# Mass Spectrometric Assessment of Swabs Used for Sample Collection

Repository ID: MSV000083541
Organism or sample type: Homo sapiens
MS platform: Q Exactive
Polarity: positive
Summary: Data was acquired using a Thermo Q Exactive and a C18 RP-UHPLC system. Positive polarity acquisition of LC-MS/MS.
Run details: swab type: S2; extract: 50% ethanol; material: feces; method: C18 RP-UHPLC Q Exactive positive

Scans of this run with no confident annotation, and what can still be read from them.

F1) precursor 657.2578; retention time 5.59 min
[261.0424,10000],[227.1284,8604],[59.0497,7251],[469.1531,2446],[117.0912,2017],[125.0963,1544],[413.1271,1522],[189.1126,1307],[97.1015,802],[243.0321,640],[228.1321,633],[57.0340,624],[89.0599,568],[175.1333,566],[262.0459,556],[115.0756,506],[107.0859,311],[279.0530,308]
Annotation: Low-mass fragments fit 125.0963 C8H13O+, 117.0912 C6H13O2+, 115.0756 C6H11O2+, 97.1015 C7H13+, 89.0599 C4H9O2+, 59.0497 C3H7O+, 57.0340 C3H5O+. No formula scored well. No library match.

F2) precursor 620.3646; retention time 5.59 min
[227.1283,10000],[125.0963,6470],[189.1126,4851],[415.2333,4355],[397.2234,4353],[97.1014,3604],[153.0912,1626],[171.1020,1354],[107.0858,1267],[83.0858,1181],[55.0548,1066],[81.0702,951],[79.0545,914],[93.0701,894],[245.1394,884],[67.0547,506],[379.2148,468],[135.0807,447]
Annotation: Best ion formula, uncertain: C30H54NO12+.
Fragment ions: 55.0548 = C4H7+; 67.0547 = C5H7+; 79.0545 = C6H7+; 81.0702 = C6H9+; 83.0858 = C6H11+; 93.0701 = C7H9+; 97.1014 = C7H13+; 107.0858 = C8H11+; 125.0963 = C8H13O+; 135.0807 = C9H11O+; 153.0912 = C9H13O2+; 171.1020 = C9H15O3+; 189.1126 = C9H17O4+; 227.1283 = C12H19O4+; 245.1394 = C12H21O5+; 397.2234 = C21H33O7+; 415.2333 = C21H35O8+

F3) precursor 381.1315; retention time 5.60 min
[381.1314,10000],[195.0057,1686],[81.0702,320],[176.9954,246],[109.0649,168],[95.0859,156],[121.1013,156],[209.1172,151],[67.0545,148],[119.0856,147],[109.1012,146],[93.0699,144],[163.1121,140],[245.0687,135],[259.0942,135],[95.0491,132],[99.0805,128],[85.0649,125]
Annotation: Best ion formula, uncertain: C20H22NaO6+.
Fragment ions: 67.0545 = C5H7+; 81.0702 = C6H9+; 85.0649 = C5H9O+; 93.0699 = C7H9+; 95.0491 = C6H7O+; 95.0859 = C7H11+; 99.0805 = C6H11O+; 109.0649 = C7H9O+; 109.1012 = C8H13+; 119.0856 = C9H11+; 121.1013 = C9H13+; 163.1121 = C11H15O+; 209.1172 = C12H17O3+ (C8H5NaO3 lost); 259.0942 = C13H16NaO4+ (C7H6O2 lost); 381.1314 = precursor

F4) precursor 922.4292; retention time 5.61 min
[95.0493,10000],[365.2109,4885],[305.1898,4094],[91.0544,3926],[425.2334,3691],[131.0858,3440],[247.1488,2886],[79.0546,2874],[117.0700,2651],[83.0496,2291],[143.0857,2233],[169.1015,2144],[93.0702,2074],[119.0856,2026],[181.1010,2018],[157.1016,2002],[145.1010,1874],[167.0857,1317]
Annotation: Low-mass fragments fit 169.1015 C13H13+, 157.1016 C12H13+, 145.1010 C11H13+, 143.0857 C11H11+, 131.0858 C10H11+, 119.0856 C9H11+, 117.0700 C9H9+, 95.0493 C6H7O+, 93.0702 C7H9+, 91.0544 C7H7+, 83.0496 C5H7O+, 79.0546 C6H7+. No formula scored well. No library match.

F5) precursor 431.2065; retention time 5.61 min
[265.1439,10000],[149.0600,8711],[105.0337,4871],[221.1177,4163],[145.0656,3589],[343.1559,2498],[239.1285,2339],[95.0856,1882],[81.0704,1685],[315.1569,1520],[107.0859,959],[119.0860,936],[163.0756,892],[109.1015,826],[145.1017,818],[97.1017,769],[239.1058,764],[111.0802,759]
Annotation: Best ion formula, uncertain: C24H31O7+.
Fragment ions: 81.0704 = C6H9+; 95.0856 = C7H11+; 97.1017 = C7H13+; 105.0337 = C7H5O+; 107.0859 = C8H11+; 109.1015 = C8H13+; 111.0802 = C7H11O+; 119.0860 = C9H11+; 145.0656 = C10H9O+; 145.1017 = C11H13+; 149.0600 = C9H9O2+; 163.0756 = C10H11O2+; 221.1177 = C13H17O3+; 239.1285 = C13H19O4+ (C11H12O3 lost); 265.1439 = C15H21O4+ (C9H10O3 lost); 343.1559 = C20H23O5+ (C4H8O2 lost)

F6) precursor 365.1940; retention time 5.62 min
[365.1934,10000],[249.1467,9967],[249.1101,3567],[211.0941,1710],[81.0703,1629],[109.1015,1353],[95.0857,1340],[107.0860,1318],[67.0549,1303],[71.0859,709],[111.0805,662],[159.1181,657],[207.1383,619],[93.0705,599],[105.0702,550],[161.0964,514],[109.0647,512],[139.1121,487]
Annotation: Reads as metal adduct ion.

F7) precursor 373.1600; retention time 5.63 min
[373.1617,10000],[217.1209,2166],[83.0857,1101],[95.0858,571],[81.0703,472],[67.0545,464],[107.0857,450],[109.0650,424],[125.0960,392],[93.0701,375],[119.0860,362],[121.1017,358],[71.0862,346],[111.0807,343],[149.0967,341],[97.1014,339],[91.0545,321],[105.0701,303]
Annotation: Ion C19H26NaO6+, likely [M+Na]+ of C19H26O6; structure open.
Fragment ions: 67.0545 = C5H7+; 71.0862 = C5H11+; 81.0703 = C6H9+; 83.0857 = C6H11+; 91.0545 = C7H7+; 93.0701 = C7H9+; 95.0858 = C7H11+; 97.1014 = C7H13+; 105.0701 = C8H9+; 107.0857 = C8H11+; 109.0650 = C7H9O+; 111.0807 = C7H11O+; 119.0860 = C9H11+; 121.1017 = C9H13+; 125.0960 = C8H13O+; 149.0967 = C10H13O+; 217.1209 = C12H18NaO2+ (C7H8O4 lost); 373.1617 = precursor

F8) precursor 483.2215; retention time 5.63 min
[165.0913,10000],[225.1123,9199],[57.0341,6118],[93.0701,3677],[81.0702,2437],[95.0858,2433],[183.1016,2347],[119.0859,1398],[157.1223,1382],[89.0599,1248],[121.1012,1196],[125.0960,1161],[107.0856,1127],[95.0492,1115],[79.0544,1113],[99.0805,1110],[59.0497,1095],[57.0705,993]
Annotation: Low-mass fragments fit 121.1012 C9H13+, 119.0859 C9H11+, 107.0856 C8H11+, 99.0805 C6H11O+, 95.0858 C7H11+, 95.0492 C6H7O+, 93.0701 C7H9+, 89.0599 C4H9O2+, 81.0702 C6H9+, 79.0544 C6H7+, 59.0497 C3H7O+, 57.0705 C4H9+, 57.0341 C3H5O+. Ranked ion formulas (unconfirmed): C24H35O10+ 0.49. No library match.

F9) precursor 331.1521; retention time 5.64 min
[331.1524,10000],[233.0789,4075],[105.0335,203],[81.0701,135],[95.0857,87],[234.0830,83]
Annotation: Ion C17H24NaO5+, likely [M+Na]+ of C17H24O5; structure open.
Fragment ions: 105.0335 = C7H5O+; 233.0789 = C11H14NaO4+ (C6H10O lost); 331.1524 = precursor

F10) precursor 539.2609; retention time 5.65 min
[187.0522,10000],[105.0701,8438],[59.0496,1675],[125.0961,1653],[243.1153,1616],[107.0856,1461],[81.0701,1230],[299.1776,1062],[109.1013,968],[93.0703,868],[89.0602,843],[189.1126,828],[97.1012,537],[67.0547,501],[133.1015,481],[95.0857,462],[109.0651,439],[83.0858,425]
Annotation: Low-mass fragments fit 125.0961 C8H13O+, 109.1013 C8H13+, 107.0856 C8H11+, 105.0701 C8H9+, 97.1012 C7H13+, 93.0703 C7H9+, 89.0602 C4H9O2+, 81.0701 C6H9+, 67.0547 C5H7+, 59.0496 C3H7O+. Ranked ion formulas (unconfirmed): C24H44O11P+ 0.28; C29H40NaO8+ 0.11. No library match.

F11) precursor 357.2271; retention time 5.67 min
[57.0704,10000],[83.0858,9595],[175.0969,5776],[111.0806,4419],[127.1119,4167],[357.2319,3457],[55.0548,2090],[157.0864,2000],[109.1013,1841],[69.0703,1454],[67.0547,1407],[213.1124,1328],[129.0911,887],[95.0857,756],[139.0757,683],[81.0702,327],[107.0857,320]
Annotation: Best ion formula, uncertain: C19H33O6+.
Fragment ions: 55.0548 = C4H7+; 57.0704 = C4H9+; 67.0547 = C5H7+; 69.0703 = C5H9+; 83.0858 = C6H11+; 95.0857 = C7H11+; 109.1013 = C8H13+; 111.0806 = C7H11O+; 127.1119 = C8H15O+; 129.0911 = C7H13O2+; 139.0757 = C8H11O2+; 157.0864 = C8H13O3+; 175.0969 = C8H15O4+ (C11H18O2 lost); 213.1124 = C11H17O4+ (C8H16O2 lost); 357.2319 = precursor

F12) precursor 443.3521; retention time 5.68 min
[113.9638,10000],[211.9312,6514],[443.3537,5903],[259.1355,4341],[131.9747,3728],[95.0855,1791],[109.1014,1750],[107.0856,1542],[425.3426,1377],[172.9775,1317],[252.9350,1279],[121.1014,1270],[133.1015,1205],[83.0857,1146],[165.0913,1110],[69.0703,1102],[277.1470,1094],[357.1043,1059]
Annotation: Best ion formula, uncertain: C29H47O3+. The call may need more than this one scan. Some main peaks are unassigned, so the spectrum may be mixed.

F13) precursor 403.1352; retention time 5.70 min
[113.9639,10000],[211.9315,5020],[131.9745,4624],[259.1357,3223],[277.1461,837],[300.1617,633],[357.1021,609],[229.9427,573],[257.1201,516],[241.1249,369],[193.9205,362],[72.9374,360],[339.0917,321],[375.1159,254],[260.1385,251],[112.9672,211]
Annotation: Probably not a sample metabolite as such: iron adduct ion, FeC16H31N2O4S+.

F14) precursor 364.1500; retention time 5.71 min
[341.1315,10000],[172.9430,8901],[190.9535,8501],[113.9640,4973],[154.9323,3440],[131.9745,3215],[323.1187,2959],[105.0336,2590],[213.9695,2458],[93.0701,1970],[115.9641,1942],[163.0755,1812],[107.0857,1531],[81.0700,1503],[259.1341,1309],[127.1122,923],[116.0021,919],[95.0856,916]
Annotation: Low-mass fragments fit 127.1122 C8H15O+, 107.0857 C8H11+, 95.0856 C7H11+, 93.0701 C7H9+, 81.0700 C6H9+. No formula scored well. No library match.

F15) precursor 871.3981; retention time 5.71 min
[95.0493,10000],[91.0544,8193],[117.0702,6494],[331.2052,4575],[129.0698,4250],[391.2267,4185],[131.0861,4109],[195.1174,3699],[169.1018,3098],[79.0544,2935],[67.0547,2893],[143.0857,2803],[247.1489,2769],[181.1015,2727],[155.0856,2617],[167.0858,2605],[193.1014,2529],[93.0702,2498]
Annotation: Low-mass fragments fit 169.1018 C13H13+, 155.0856 C12H11+, 143.0857 C11H11+, 131.0861 C10H11+, 129.0698 C10H9+, 117.0702 C9H9+, 95.0493 C6H7O+, 93.0702 C7H9+, 91.0544 C7H7+, 79.0544 C6H7+, 67.0547 C5H7+. No formula scored well. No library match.

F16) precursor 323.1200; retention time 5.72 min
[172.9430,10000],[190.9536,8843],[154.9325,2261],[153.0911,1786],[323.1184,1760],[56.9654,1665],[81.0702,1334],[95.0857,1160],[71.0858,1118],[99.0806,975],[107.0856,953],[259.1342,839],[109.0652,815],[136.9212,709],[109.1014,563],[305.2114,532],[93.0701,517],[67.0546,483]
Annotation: Low-mass fragments fit 109.1014 C8H13+, 109.0652 C7H9O+, 107.0856 C8H11+, 99.0806 C6H11O+, 95.0857 C7H11+, 93.0701 C7H9+, 81.0702 C6H9+, 71.0858 C5H11+. No formula scored well. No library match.

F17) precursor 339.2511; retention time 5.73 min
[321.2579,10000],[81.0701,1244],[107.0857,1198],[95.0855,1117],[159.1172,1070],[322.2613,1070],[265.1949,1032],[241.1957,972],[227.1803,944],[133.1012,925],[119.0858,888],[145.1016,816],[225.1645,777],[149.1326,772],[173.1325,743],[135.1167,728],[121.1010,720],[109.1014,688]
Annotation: Best ion formula, uncertain: C18H36NaO4+. The call may need more than this one scan.

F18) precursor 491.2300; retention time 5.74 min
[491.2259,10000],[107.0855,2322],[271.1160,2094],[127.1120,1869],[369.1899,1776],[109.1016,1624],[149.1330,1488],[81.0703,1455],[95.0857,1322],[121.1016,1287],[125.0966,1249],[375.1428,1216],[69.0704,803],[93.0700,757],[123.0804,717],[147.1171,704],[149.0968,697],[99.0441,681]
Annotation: Low-mass fragments fit 149.1330 C11H17+, 149.0968 C10H13O+, 147.1171 C11H15+, 127.1120 C8H15O+, 125.0966 C8H13O+, 123.0804 C8H11O+, 121.1016 C9H13+, 109.1016 C8H13+, 107.0855 C8H11+, 99.0441 C5H7O2+, 95.0857 C7H11+, 93.0700 C7H9+, 81.0703 C6H9+, 69.0704 C5H9+. No formula scored well. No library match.

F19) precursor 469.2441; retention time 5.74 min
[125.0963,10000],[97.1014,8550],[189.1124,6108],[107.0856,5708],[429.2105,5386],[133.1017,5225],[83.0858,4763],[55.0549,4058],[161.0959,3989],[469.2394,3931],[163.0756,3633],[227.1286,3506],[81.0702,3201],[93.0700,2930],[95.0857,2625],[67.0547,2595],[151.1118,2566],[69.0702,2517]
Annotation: Best ion formula, uncertain: C24H37O9+.
Fragment ions: 55.0549 = C4H7+; 67.0547 = C5H7+; 69.0702 = C5H9+; 81.0702 = C6H9+; 83.0858 = C6H11+; 93.0700 = C7H9+; 95.0857 = C7H11+; 97.1014 = C7H13+; 107.0856 = C8H11+; 125.0963 = C8H13O+; 133.1017 = C10H13+; 151.1118 = C10H15O+; 161.0959 = C11H13O+; 163.0756 = C10H11O2+; 189.1124 = C9H17O4+; 227.1286 = C12H19O4+; 469.2394 = precursor

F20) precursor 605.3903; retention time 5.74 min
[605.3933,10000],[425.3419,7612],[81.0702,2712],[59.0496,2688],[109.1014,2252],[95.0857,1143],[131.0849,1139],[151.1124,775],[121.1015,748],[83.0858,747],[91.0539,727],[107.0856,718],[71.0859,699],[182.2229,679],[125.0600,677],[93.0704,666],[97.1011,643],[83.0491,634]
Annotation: Ranked ion formulas (unconfirmed): C31H57O11+ 0.78; C32H53N4O7+ 0.22. If right, neutral C31H56O11, [M+H]+. Assuming C31H57O11+: main product ions: 425.3419 C29H45O2+, 151.1124 C10H15O+, 131.0849 C10H11+, 125.0600 C7H9O2+, 121.1015 C9H13+, 109.1014 C8H13+, 107.0856 C8H11+, 97.1011 C7H13+, 95.0857 C7H11+, 93.0704 C7H9+, 91.0539 C7H7+, 83.0858 C6H11+, 83.0491 C5H7O+, 81.0702 C6H9+, 71.0859 C5H11+, 59.0496 C3H7O+. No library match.

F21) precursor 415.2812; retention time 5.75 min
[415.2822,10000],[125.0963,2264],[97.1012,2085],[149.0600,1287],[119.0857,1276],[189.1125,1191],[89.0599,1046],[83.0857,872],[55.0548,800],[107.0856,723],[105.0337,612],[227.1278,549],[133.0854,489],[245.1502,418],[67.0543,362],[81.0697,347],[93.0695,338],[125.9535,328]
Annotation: Low-mass fragments fit 125.0963 C8H13O+, 119.0857 C9H11+, 107.0856 C8H11+, 97.1012 C7H13+, 93.0695 C7H9+, 89.0599 C4H9O2+, 83.0857 C6H11+, 81.0697 C6H9+, 67.0543 C5H7+, 55.0548 C4H7+. Ranked ion formulas (unconfirmed): C21H39N2O6+ 0.23. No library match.

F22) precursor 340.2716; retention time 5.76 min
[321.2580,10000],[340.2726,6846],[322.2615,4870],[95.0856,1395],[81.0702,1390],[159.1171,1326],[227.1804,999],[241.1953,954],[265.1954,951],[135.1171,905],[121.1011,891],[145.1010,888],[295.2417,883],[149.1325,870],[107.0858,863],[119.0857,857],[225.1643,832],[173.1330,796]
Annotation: Low-mass fragments fit 173.1330 C13H17+, 159.1171 C12H15+, 149.1325 C11H17+, 145.1010 C11H13+, 135.1171 C10H15+, 121.1011 C9H13+, 119.0857 C9H11+, 107.0858 C8H11+, 95.0856 C7H11+, 81.0702 C6H9+. No formula scored well. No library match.

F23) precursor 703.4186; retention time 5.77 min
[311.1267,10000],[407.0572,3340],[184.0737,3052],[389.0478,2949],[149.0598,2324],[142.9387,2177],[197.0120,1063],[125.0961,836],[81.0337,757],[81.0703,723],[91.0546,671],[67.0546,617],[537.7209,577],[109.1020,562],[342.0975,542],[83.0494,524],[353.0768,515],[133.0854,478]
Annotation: Low-mass fragments fit 125.0961 C8H13O+, 109.1020 C8H13+, 91.0546 C7H7+, 83.0494 C5H7O+, 81.0703 C6H9+, 81.0337 C5H5O+, 67.0546 C5H7+. No formula scored well. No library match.

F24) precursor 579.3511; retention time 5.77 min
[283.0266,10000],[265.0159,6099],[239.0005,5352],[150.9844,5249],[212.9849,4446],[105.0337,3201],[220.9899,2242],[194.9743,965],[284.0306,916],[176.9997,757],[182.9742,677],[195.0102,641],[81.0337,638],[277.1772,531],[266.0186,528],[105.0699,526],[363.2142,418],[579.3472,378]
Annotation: Low-mass fragments fit 105.0699 C8H9+, 81.0337 C5H5O+. No formula scored well. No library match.

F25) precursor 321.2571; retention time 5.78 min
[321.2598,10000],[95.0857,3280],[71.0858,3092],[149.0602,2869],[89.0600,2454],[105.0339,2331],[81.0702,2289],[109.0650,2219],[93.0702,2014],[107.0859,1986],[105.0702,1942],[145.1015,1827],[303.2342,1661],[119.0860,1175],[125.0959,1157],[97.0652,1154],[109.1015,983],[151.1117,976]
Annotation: Low-mass fragments fit 145.1015 C11H13+, 119.0860 C9H11+, 109.1015 C8H13+, 109.0650 C7H9O+, 107.0859 C8H11+, 105.0702 C8H9+, 97.0652 C6H9O+, 95.0857 C7H11+, 93.0702 C7H9+, 89.0600 C4H9O2+, 81.0702 C6H9+, 71.0858 C5H11+. No formula scored well. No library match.
